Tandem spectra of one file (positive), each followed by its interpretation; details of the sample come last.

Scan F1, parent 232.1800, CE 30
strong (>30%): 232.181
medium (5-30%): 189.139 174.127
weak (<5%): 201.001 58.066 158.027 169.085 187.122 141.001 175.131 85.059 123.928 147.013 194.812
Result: Tentative composition C14H22N3+. This scan alone may not settle the call. Eluted at 18.9 min.

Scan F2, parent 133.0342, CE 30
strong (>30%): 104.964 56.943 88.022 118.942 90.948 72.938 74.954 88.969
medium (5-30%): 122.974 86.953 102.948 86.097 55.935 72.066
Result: Reads as inorganic or metal-containing ion. Confidence 0.80. Eluted at 18.9 min.

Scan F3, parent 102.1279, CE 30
strong (>30%): 102.128 [C6H16N+ (precursor)]
medium (5-30%): 74.097 [C4H12N+ loss of C2H4] 58.066 [C3H8N+ loss of C3H8]
weak (<5%): 72.082 [C4H10N+ loss of C2H6] 87.069 57.071 [C4H9+ loss of C2H7N] 85.029
Result: [M+H]+ of C6H15N, probably Triethylamine, CCN(CC)CC. Confidence 0.77. Eluted at 18.9 min.
Candidates for C6H15N [M+H]+, with the chance of each: 77% Triethylamine, CCN(CC)CC; 23% something else

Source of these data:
Organism or sample type: Homo sapiens
Instrument: Agilent 6545 QTOF
Preparation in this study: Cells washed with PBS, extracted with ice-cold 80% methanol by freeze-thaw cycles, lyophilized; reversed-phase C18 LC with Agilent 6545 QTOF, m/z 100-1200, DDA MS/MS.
Material: breast cancer cells
Extract: 80% methanol
Strain: MDA-MB-231
Genotype: KDM2B knockdown (shKDM2B)
Sample: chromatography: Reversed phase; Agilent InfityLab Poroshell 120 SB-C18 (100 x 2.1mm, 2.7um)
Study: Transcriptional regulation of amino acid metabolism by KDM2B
